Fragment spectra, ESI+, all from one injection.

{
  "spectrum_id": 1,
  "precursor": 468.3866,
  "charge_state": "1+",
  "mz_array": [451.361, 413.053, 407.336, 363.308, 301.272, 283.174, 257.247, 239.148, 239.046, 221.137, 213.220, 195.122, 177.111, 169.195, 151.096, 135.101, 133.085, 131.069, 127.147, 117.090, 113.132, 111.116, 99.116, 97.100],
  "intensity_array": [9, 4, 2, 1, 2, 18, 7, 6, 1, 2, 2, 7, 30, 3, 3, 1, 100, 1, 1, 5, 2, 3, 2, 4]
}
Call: By mass alone: 133.085 C6H13O3+, 117.090 C6H13O2+. Observed at 17.1 min.

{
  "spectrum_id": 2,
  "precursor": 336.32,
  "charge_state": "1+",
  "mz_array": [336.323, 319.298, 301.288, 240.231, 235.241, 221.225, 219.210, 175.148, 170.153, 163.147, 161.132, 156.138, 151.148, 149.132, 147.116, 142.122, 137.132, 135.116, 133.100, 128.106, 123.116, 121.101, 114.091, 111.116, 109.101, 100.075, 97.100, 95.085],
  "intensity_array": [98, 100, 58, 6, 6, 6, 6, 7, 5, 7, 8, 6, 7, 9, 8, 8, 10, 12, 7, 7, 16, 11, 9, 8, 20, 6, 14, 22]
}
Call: By mass alone: 135.116 C10H15+, 133.100 C10H13+, 128.106 C7H14NO+, 123.116 C9H15+, 121.101 C9H13+, 114.091 C6H12NO+, 111.116 C8H15+, 109.101 C8H13+, 100.075 C5H10NO+, 97.100 C7H13+, 95.085 C7H11+. Observed at 17.2 min.

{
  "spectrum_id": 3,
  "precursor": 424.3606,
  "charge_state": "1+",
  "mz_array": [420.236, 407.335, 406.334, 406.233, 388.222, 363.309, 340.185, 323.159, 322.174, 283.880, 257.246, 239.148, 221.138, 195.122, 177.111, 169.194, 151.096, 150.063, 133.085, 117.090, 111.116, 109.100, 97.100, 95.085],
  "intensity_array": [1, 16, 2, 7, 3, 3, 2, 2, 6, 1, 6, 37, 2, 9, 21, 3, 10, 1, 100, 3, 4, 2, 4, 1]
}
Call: By mass alone: 151.096 C6H15O4+, 133.085 C6H13O3+. Observed at 17.4 min.

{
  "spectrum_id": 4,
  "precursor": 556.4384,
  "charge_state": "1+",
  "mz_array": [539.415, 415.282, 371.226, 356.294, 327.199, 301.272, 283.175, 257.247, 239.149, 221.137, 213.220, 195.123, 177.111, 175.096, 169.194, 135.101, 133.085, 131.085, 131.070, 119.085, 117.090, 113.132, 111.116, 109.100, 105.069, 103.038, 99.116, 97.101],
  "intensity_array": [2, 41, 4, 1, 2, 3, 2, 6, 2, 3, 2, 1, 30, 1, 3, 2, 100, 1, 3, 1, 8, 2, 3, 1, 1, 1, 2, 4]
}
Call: By mass alone: 133.085 C6H13O3+, 117.090 C6H13O2+. Observed at 17.6 min.

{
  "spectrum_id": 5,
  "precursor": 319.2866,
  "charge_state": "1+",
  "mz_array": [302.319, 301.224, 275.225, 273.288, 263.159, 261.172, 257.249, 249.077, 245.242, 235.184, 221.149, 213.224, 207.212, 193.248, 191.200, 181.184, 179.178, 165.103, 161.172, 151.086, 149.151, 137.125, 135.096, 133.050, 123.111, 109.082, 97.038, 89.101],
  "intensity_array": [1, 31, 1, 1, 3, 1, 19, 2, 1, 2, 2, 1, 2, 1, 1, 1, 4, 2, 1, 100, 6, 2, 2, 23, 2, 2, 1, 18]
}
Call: Unknown. Observed at 17.8 min.

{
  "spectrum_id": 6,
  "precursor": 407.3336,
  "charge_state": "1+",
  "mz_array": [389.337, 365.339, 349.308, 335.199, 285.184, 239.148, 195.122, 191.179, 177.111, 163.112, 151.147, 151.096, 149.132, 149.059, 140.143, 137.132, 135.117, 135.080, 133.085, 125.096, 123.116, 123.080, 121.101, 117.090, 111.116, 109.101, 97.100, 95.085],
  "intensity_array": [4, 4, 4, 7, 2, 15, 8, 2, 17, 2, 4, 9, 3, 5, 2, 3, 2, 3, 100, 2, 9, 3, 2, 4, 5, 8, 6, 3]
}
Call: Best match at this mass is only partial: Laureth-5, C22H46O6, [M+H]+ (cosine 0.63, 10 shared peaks). By mass alone: 151.096 C6H15O4+, 133.085 C6H13O3+, 123.116 C9H15+, 111.116 C8H15+, 109.101 C8H13+, 97.100 C7H13+. Observed at 17.8 min.

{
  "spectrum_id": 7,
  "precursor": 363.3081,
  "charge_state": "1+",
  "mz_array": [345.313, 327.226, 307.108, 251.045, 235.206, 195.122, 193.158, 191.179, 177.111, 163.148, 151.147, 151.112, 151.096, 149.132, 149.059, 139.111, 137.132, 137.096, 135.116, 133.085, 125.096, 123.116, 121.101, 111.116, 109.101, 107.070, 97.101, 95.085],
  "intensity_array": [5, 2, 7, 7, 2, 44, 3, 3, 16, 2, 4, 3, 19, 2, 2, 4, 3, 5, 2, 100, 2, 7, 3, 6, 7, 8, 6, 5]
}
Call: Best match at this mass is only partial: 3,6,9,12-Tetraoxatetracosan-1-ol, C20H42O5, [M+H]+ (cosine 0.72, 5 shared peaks). By mass alone: 151.096 C6H15O4+, 133.085 C6H13O3+, 123.116 C9H15+, 111.116 C8H15+, 109.101 C8H13+, 107.070 C4H11O3+, 97.101 C7H13+. Observed at 17.9 min.

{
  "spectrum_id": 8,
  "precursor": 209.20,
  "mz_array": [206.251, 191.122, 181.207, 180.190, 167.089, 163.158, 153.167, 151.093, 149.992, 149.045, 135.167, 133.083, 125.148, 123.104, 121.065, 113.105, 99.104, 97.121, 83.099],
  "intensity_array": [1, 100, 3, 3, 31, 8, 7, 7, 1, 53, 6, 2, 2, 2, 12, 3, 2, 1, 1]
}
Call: No annotation. Observed at 18.1 min.

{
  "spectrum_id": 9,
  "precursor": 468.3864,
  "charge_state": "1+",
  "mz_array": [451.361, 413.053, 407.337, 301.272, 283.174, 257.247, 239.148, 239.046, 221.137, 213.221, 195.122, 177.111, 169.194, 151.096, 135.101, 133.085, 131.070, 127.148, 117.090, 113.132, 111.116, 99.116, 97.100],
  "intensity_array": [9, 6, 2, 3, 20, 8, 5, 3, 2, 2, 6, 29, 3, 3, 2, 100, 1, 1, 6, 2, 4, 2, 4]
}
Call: By mass alone: 133.085 C6H13O3+, 117.090 C6H13O2+. Observed at 18.2 min.

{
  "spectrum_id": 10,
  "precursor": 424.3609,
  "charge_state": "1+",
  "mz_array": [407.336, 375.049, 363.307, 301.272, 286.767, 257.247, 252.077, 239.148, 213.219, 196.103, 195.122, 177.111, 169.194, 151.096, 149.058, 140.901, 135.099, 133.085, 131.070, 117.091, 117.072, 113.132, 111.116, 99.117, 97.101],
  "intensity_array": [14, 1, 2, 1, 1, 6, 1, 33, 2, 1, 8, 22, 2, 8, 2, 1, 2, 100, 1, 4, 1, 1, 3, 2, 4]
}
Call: By mass alone: 151.096 C6H15O4+, 133.085 C6H13O3+. Observed at 18.7 min.

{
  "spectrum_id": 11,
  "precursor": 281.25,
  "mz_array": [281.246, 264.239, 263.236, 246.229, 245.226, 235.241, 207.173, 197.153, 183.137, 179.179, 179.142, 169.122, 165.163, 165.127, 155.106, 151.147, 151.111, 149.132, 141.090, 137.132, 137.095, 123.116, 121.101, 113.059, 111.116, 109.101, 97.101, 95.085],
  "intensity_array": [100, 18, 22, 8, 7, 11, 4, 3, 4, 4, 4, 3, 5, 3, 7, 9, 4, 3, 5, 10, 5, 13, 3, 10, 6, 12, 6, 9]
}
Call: Unknown. Observed at 18.7 min.

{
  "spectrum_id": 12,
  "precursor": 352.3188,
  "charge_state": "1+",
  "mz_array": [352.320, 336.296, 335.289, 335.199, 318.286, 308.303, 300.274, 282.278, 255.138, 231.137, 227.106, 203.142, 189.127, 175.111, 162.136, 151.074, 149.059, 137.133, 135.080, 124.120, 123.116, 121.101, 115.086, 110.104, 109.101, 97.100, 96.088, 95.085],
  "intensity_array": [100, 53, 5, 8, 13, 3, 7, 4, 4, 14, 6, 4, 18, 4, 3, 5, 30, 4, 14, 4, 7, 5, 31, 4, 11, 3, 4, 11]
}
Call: By mass alone: 135.080 C9H11O+, 123.116 C9H15+, 121.101 C9H13+, 115.086 C5H11N2O+, 109.101 C8H13+, 97.100 C7H13+, 95.085 C7H11+. Observed at 18.7 min.

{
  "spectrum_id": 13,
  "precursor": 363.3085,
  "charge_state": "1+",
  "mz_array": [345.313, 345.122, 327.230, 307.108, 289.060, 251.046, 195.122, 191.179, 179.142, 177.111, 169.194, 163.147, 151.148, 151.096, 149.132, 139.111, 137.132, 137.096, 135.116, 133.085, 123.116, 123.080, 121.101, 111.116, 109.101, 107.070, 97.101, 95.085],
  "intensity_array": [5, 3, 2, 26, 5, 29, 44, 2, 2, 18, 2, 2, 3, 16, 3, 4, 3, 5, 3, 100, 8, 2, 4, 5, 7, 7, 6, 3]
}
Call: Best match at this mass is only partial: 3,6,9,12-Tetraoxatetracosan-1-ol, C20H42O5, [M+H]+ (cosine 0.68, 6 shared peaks). By mass alone: 151.096 C6H15O4+, 133.085 C6H13O3+, 123.116 C9H15+, 111.116 C8H15+, 109.101 C8H13+, 107.070 C4H11O3+, 97.101 C7H13+. Observed at 19.0 min.

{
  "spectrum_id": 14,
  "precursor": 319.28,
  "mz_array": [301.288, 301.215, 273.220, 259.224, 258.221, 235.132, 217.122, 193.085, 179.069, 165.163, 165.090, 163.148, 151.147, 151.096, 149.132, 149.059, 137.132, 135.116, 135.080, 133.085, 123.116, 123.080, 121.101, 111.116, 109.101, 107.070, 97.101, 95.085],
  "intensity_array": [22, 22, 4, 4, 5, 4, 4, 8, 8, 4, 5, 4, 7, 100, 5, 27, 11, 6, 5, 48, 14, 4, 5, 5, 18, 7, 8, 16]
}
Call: By mass alone: 111.116 C8H15+, 109.101 C8H13+, 107.070 C4H11O3+, 97.101 C7H13+, 95.085 C7H11+. Observed at 19.1 min.

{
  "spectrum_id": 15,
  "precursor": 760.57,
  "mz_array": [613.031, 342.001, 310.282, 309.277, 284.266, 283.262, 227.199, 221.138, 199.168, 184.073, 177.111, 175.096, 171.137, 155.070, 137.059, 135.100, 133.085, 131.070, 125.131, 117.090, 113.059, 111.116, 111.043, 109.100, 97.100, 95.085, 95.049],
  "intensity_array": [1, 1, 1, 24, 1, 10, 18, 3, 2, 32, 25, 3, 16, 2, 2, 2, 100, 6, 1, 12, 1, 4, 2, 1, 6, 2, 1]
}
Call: By mass alone: 171.137 C10H19O2+, 133.085 C6H13O3+, 131.070 C6H11O3+, 117.090 C6H13O2+, 97.100 C7H13+. Observed at 19.6 min.

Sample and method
Organism: Homo sapiens
MS platform: LTQ Orbitrap Velos
Study design: Primary human microvascular endothelial cells were infected with icMERS-CoV or mock-treated, and lipids were profiled over a 0 to 48 h time course. The design compares infected cells with time-matched mock controls to capture the host lipidome response.
Sample: method: lipidomics, positive mode, HSS T3 column, LTQ Orbitrap Velos; material: primary human microvascular endothelial cells; time: 0 h; treatment: mock infection; extract: MPLEx chloroform phase (lipids)
Project: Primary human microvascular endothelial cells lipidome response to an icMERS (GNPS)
